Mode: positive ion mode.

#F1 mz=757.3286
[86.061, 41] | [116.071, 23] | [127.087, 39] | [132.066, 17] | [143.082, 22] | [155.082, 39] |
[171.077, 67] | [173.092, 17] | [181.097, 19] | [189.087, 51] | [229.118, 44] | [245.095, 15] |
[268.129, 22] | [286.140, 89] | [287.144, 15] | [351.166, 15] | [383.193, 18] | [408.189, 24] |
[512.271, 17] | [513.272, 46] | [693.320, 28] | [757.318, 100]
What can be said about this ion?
By mass alone: 173.092 C7H13N2O3+, 171.077 C7H11N2O3+, 155.082 C7H11N2O2+, 143.082 C6H11N2O2+, 132.066 C5H10NO3+, 127.087 C6H11N2O+, 116.071 C5H10NO2+, 86.061 C4H8NO+. Elutes at 61 s.

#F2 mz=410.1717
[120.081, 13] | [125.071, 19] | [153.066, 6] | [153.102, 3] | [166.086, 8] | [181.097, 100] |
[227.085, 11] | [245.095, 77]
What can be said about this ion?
By mass alone: 153.066 C7H9N2O2+, 125.071 C6H9N2O+, 120.081 C8H10N+. Ranked ion formulas (unconfirmed): C22H24N3O5+ (91% of fragment height). The first would be C22H23N3O5 as [M+H]+. Elutes at 64 s.

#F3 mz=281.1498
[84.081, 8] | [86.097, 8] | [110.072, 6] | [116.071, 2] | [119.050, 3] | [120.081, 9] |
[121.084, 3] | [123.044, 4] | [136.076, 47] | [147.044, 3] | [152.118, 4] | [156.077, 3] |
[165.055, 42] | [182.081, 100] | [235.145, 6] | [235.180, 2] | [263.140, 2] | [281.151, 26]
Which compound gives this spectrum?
Ion C14H21N2O4+, likely [M+H]+ of C14H20N2O4; structure open. (p = 0.95). Elutes at 91 s.
Structure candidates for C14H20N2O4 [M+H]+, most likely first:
- 0.13 Val-Tyr, CC(C)C(N)C(=O)NC(Cc1ccc(O)cc1)C(=O)O
- 0.09 2-(5-aminopentanoylamino)-3-(4-hydroxyphenyl)propanoic acid, NCCCCC(=O)NC(Cc1ccc(O)cc1)C(=O)O
- 0.06 Tyrosyl-Valine, CC(C)C(NC(=O)C(N)Cc1ccc(O)cc1)C(=O)O
- 0.72 not listed

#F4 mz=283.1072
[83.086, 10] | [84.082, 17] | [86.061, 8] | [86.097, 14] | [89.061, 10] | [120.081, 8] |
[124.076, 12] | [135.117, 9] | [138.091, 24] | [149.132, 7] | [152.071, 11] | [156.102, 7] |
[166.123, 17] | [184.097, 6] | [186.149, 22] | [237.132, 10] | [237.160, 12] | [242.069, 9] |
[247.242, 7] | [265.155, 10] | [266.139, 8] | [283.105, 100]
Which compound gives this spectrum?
By mass alone: 152.071 C8H10NO2+, 138.091 C8H12NO+, 135.117 C10H15+, 124.076 C7H10NO+, 120.081 C8H10N+, 86.097 C5H12N+, 86.061 C4H8NO+, 83.086 C6H11+. Commonly read as 120.081 (phenylalanine immonium), 86.097 (leucine or isoleucine immonium), though other structures fit. Elutes at 32 s.

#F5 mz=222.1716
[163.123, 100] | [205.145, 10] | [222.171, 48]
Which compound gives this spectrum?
Precursor loses NH3 to 205.145. Ion C11H20N5+, likely [M+H]+ of C11H19N5; structure open. (p = 0.75). Elutes at 92 s.

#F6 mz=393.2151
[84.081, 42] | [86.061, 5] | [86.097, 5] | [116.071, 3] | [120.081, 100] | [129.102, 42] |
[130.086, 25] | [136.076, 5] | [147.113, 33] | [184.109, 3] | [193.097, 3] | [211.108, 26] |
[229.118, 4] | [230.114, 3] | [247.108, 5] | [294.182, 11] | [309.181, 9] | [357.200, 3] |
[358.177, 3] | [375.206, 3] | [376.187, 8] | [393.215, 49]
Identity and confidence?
Ion C19H29N4O5+, likely [M+H]+ of C19H28N4O5; structure open. (p = 0.73). Elutes at 91 s.

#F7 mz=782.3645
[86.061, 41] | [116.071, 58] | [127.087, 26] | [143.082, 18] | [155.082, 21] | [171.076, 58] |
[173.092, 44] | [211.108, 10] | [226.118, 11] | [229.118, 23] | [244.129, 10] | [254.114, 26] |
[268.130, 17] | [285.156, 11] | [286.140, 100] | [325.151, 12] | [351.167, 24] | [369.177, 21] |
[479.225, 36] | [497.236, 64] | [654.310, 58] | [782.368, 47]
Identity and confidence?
By mass alone: 173.092 C7H13N2O3+, 171.076 C7H11N2O3+, 155.082 C7H11N2O2+, 143.082 C6H11N2O2+, 127.087 C6H11N2O+, 116.071 C5H10NO2+, 86.061 C4H8NO+. Elutes at 74 s.

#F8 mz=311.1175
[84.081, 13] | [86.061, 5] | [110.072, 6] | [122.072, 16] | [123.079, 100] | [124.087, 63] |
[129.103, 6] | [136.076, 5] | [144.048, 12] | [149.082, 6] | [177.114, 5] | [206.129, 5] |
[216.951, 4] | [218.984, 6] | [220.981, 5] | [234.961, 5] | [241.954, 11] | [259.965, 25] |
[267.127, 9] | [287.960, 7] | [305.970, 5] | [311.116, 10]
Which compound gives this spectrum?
By mass alone: 149.082 C7H9N4+, 129.103 C6H13N2O+, 124.087 C6H10N3+, 122.072 C6H8N3+, 86.061 C4H8NO+, 84.081 C5H10N+. Ranked ion formulas (unconfirmed): C13H19N4O3S+ (71% of fragment height). Elutes at 37 s.

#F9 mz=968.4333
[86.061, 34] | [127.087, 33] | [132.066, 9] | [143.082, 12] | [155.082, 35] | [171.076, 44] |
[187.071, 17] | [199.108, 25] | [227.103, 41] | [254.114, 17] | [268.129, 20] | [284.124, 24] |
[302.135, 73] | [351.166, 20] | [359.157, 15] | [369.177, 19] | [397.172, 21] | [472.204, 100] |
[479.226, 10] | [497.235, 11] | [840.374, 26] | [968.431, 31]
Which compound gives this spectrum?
By mass alone: 171.076 C7H11N2O3+, 155.082 C7H11N2O2+, 143.082 C6H11N2O2+, 132.066 C5H10NO3+, 127.087 C6H11N2O+, 86.061 C4H8NO+. Elutes at 75 s.

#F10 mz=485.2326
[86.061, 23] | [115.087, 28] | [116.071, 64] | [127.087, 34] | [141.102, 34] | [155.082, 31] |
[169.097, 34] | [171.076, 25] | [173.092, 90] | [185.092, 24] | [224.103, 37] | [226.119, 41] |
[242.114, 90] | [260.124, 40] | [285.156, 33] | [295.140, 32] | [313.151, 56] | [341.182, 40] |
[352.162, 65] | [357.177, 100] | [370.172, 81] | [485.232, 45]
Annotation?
By mass alone: 173.092 C7H13N2O3+, 171.076 C7H11N2O3+, 169.097 C8H13N2O2+, 155.082 C7H11N2O2+, 141.102 C7H13N2O+, 127.087 C6H11N2O+, 116.071 C5H10NO2+, 115.087 C5H11N2O+. Elutes at 54 s.

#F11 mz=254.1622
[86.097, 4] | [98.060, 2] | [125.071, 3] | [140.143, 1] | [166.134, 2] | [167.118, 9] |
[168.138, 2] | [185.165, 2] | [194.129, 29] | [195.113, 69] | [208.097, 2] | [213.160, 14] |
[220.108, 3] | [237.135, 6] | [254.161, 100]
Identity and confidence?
[M+H]+ of C11H19N5O2; a weak lead is Verpacamide A, NC(N)=NCCCC1NC(=O)C2CCCN2C1=O or something close to it. Likely class: Carboxylic acids and derivatives. (p = 0.58). Elutes at 4 s.
Structure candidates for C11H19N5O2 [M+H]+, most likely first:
- 0.58 Verpacamide A, NC(N)=NCCCC1NC(=O)C2CCCN2C1=O
- 0.42 not listed

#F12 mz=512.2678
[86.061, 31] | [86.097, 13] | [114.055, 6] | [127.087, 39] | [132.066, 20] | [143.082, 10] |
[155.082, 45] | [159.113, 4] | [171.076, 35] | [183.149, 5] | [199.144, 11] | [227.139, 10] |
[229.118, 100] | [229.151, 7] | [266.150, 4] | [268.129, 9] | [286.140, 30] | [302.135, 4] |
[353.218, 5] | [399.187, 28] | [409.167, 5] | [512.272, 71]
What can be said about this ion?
By mass alone: 171.076 C7H11N2O3+, 155.082 C7H11N2O2+, 143.082 C6H11N2O2+, 132.066 C5H10NO3+, 127.087 C6H11N2O+, 114.055 C5H8NO2+, 86.097 C5H12N+, 86.061 C4H8NO+. Elutes at 102 s.

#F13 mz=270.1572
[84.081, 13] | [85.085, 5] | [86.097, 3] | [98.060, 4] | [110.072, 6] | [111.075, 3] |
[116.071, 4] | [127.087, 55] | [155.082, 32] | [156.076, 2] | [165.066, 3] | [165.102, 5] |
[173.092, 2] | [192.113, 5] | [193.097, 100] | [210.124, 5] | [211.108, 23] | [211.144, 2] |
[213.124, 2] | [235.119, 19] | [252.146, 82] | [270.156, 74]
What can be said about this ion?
Precursor loses H2O to 252.146, H2O + NH3 to 235.119. Ion C11H20N5O3+, likely [M+H]+ of C11H19N5O3; structure open. (p = 0.88). Elutes at 49 s.
Structure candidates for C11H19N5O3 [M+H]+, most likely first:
- 0.16 N=C(N)NCCCC1NC(=O)C2(O)CCCN2C1=O (in silico)
- 0.03 N=C(N)NCCCC1(O)NC(=O)C2CCCN2C1=O (in silico)
- 0.81 not listed

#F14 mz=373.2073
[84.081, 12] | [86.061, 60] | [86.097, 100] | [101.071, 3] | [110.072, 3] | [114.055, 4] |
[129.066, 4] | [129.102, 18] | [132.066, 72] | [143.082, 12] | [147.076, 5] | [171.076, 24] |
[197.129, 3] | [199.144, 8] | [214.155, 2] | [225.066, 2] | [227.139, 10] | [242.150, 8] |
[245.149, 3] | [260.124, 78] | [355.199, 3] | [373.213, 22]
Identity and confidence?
Tentative composition C16H29N4O6+. This scan alone may not settle the call. (p = 0.60). Elutes at 65 s.

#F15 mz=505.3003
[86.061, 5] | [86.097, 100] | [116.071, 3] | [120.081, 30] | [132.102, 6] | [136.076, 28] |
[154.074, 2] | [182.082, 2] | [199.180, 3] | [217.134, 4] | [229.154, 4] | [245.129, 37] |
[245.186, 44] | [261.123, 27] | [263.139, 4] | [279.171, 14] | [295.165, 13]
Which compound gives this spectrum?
By mass alone: 136.076 C8H10NO+, 132.102 C6H14NO2+, 120.081 C8H10N+, 86.097 C5H12N+, 86.061 C4H8NO+. Commonly read as 136.076 (tyrosine immonium), 120.081 (phenylalanine immonium), 86.097 (leucine or isoleucine immonium), though other structures fit. Elutes at 26 s.

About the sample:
Species: Alteromonas
MS platform: Q Exactive
Medium: iron-supplemented medium
Extract: PPL SPE, not acidified
Genotype: wild type
Study: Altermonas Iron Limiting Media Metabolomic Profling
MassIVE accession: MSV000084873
